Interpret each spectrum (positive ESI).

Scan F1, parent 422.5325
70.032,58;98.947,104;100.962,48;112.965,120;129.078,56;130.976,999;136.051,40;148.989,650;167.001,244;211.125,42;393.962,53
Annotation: Reads as inorganic or metal-containing ion. Confidence 0.80. RT 79 s.

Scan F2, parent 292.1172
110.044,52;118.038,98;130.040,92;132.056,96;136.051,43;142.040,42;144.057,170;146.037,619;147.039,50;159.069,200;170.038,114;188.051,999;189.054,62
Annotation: Small ions: 132.056 C7H6N3+, 130.040 C7H4N3+. No confident formula. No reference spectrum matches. RT 79 s.

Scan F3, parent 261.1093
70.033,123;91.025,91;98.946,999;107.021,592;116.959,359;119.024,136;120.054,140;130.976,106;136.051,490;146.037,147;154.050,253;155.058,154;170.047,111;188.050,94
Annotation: Mass differences fit C3H9NO2 to 170.047. Small ions: 154.050 C7H8NO3+. No confident formula. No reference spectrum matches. RT 85 s.

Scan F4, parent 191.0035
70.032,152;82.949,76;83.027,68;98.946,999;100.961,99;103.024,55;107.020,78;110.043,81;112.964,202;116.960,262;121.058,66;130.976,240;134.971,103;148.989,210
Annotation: Reads as inorganic or metal-containing ion. Confidence 0.80. RT 103 s.

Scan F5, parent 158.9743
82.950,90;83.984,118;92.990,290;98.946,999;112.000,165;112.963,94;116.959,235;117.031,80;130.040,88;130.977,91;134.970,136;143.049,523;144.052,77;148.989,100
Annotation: Reads as inorganic or metal-containing ion. A better scan would help confirm this. Confidence 0.78. RT 107 s.

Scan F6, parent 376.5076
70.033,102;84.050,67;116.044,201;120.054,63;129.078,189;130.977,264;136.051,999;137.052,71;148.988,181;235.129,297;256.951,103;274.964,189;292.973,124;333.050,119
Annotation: Reads as inorganic or metal-containing ion. A better scan would help confirm this. Confidence 0.78. RT 110 s.

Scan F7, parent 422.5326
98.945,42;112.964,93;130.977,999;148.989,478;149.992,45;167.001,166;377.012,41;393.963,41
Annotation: Reads as inorganic or metal-containing ion. Confidence 0.80. RT 113 s.

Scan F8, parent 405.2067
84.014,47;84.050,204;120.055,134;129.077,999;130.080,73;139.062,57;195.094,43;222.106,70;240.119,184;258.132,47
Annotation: Likely magnesium adduct ion: MgC14H34N2O8Na+. Confidence 0.58. RT 132 s.

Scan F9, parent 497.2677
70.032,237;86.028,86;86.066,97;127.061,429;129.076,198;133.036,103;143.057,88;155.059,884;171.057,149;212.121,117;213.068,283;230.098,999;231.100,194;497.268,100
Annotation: No confident formula. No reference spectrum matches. RT 136 s.

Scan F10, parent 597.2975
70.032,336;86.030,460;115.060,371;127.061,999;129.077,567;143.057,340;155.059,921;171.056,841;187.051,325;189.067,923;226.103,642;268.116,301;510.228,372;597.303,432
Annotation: No confident formula. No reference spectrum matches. RT 148 s.

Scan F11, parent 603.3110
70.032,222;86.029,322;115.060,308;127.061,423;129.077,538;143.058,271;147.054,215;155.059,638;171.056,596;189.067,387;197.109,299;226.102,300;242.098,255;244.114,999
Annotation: No confident formula. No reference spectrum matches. RT 149 s.

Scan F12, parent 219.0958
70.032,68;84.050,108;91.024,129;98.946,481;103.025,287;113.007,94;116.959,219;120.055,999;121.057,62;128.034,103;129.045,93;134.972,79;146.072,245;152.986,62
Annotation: Small ions: 129.045 C8H5N2+, 128.034 C5H6NO3+. No confident formula. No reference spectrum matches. RT 149 s.

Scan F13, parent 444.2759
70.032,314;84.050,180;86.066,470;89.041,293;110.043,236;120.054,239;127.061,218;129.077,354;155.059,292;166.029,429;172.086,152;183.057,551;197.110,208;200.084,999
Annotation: Small ions: 172.086 C10H10N3+. No confident formula. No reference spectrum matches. RT 164 s.

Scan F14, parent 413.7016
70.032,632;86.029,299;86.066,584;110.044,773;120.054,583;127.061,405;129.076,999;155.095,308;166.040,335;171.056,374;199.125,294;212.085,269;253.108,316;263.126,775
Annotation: No confident formula. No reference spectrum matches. RT 167 s.

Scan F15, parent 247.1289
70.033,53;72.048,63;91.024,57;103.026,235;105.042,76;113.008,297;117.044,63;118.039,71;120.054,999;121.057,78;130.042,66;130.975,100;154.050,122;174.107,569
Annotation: No confident formula. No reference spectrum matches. RT 189 s.

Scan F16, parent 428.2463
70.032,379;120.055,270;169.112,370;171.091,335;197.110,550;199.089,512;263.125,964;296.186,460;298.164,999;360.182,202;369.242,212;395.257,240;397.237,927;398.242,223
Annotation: Mass differences fit C5H8 to 360.182. Small ions: 171.091 C11H11N2+. No confident formula. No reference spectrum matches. RT 200 s.

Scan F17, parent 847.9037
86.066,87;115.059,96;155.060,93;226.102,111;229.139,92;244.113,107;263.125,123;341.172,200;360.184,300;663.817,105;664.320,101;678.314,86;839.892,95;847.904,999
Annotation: No confident formula. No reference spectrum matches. RT 209 s.

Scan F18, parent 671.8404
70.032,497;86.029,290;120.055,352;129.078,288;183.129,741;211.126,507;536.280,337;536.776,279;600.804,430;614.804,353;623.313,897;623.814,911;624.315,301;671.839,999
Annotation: Small ions: 120.055 C6H6N3+. No confident formula. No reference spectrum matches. RT 221 s.

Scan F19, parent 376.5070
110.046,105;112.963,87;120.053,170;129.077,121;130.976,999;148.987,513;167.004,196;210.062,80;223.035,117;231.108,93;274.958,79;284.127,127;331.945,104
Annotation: Reads as inorganic or metal-containing ion. A better scan would help confirm this. Confidence 0.78. RT 231 s.

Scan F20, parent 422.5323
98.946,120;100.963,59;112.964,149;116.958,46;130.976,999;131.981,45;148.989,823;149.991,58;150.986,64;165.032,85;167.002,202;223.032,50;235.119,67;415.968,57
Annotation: Reads as inorganic or metal-containing ion. Confidence 0.80. RT 234 s.

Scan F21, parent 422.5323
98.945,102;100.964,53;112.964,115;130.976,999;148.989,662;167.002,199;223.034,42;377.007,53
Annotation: Reads as inorganic or metal-containing ion. Confidence 0.80. RT 269 s.

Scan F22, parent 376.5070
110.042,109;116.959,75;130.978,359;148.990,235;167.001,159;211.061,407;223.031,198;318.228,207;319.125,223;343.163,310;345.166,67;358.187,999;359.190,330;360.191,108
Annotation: Reads as inorganic or metal-containing ion. A better scan would help confirm this. Confidence 0.78. RT 274 s.

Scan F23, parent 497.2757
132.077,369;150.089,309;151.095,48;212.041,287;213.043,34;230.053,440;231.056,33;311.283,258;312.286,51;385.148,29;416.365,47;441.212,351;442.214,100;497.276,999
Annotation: Mass differences fit C4H8 to 441.212. Ion formula probably C27H37N4O5+. A better scan would help confirm this. RT 343 s.

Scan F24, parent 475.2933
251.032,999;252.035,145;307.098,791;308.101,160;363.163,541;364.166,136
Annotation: Ion formula probably C26H35N8O+. Another ion of the same compound would help confirm this. Some main peaks are unassigned, so the spectrum may be mixed. RT 343 s.

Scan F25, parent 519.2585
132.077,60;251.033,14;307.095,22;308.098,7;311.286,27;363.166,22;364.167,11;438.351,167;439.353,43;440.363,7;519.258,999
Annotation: Ion formula probably C27H36N4NaO5+. Another ion of the same compound would help confirm this. RT 344 s.

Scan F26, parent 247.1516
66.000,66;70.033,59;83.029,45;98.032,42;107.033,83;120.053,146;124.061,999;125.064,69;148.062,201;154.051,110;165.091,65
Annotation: No confident formula. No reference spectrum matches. RT 365 s.

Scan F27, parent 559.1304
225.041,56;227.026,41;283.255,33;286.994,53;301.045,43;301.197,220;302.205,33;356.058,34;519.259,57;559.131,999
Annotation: Ion formula probably C26H25ClN6NaO3S+. A better scan would help confirm this. RT 373 s.

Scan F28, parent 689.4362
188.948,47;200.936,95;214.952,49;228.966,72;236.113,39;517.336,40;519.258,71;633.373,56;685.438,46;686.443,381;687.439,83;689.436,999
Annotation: Mass differences fit C4H8 to 633.373. Ion formula probably C34H67NaO10P+. A better scan would help confirm this. RT 378 s.

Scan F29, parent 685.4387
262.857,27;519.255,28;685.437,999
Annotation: Ion formula probably C42H63NaO4P+. A better scan would help confirm this. RT 392 s.

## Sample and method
Organism listed for the study: Skin microbe isolates
Instrument: impact HD
Study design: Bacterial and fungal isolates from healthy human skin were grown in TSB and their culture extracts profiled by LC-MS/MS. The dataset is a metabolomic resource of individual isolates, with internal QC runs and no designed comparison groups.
Medium: TSB
Material: culture extract of skin isolate
Extract: SPE HLB, 100% MeOH elution
Setting: human skin isolate
Project: Human Skin Microbiome Isolates
